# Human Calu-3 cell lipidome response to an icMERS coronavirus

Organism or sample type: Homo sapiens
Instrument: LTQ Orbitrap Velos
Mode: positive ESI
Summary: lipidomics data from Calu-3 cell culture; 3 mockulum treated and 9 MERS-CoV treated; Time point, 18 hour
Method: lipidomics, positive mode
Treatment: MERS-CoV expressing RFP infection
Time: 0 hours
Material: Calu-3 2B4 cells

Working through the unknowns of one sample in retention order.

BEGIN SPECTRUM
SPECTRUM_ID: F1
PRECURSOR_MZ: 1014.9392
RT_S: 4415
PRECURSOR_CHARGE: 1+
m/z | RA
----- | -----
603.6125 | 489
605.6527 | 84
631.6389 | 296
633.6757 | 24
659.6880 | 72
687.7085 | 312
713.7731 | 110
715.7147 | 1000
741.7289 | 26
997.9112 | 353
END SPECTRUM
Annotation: Composition C65H124NO6+; not identified further. A better scan would help confirm this.

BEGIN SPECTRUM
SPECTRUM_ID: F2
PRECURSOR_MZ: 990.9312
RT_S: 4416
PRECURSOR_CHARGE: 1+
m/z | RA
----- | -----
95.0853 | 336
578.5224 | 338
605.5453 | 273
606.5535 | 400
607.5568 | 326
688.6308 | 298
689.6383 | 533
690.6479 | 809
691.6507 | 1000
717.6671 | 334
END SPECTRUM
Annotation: Tentative composition C63H122NO6+. The selected precursor is its M+2 isotope peak.

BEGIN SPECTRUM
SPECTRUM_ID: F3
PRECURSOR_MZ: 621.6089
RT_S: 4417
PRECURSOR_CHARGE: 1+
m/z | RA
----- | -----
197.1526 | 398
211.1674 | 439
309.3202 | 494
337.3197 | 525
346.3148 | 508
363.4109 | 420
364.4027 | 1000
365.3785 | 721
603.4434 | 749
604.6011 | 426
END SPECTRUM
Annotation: Formula: undetermined. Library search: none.

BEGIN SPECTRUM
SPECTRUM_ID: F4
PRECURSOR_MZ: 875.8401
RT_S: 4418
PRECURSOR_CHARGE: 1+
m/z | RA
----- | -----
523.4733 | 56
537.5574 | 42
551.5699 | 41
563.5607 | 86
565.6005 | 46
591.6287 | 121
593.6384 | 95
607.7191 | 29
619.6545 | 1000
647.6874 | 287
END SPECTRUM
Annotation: Composition C57H111O5+; not identified further. A better scan would help confirm this.

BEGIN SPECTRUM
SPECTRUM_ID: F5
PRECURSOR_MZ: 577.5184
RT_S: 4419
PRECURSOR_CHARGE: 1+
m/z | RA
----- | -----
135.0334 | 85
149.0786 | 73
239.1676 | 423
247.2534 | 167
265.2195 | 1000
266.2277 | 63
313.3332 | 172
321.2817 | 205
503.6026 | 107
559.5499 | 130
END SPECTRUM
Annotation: Composition C37H69O4+; not identified further. A better scan would help confirm this.

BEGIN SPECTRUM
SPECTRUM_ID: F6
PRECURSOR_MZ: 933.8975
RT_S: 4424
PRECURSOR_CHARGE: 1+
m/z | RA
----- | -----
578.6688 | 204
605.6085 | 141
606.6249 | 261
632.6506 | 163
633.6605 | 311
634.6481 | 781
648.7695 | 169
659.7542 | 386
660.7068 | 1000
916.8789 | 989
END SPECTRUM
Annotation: Tentative composition C59H117N2O5+. A better scan would help confirm this.

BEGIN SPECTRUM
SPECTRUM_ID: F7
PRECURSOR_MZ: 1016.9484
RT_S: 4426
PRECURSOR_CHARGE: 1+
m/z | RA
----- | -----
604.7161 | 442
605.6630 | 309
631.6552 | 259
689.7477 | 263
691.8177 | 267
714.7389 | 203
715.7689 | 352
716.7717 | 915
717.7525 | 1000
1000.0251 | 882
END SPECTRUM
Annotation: Tentative composition C65H124NO6+. The selected precursor is its M+2 isotope peak.

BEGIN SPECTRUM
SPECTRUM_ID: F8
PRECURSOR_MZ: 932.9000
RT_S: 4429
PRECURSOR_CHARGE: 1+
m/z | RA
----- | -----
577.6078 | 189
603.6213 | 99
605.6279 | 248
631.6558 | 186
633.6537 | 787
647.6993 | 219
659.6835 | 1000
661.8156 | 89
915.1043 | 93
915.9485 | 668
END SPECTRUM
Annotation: Tentative composition C60H118NO5+.

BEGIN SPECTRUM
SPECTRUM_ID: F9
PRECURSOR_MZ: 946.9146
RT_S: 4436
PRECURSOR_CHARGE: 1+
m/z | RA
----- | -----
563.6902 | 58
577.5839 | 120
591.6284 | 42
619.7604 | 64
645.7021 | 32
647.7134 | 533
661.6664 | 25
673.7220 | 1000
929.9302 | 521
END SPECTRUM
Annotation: Tentative composition C61H120NO5+. A better scan would help confirm this.

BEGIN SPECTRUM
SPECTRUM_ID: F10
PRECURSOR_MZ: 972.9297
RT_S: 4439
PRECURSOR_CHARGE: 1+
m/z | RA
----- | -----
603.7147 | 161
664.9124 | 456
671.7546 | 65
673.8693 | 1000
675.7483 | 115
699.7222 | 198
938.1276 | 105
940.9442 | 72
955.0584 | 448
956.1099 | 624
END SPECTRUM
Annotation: Tentative composition C63H122NO5+. A better scan would help confirm this.

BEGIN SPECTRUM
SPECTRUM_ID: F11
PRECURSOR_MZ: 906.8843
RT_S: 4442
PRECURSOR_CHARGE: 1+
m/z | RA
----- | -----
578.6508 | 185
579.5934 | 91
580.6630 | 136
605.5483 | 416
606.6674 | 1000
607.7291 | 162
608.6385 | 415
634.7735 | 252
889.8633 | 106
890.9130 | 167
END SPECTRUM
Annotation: Tentative composition C58H116NO5+.

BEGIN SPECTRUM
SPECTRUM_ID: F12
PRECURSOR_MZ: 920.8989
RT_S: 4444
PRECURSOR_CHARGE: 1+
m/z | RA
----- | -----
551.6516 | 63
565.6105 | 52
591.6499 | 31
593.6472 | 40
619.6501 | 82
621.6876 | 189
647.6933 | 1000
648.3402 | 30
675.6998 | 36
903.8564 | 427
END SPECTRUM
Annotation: Tentative composition C59H118NO5+. A better scan would help confirm this. Confidence 0.73.

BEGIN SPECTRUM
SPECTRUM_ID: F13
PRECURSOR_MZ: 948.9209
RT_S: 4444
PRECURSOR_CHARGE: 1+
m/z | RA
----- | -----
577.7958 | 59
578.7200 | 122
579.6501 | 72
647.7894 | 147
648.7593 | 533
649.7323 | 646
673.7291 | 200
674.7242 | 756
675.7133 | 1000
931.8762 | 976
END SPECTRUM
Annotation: Tentative composition C61H120NO5+. The selected precursor is its M+2 isotope peak.

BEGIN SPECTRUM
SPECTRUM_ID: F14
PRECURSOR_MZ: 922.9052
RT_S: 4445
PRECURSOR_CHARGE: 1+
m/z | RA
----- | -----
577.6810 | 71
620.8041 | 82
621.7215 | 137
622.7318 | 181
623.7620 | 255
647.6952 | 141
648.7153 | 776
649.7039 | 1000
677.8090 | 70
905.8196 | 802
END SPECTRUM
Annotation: Tentative composition C59H118NO5+. The selected precursor is its M+2 isotope peak.

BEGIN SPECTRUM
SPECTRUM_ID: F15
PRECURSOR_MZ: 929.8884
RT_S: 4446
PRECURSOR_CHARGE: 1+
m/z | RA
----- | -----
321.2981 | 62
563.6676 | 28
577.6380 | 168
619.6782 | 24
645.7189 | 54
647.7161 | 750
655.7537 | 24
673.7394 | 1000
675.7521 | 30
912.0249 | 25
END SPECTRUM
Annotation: Tentative composition C61H117O5+. This ion alone may not settle the call.
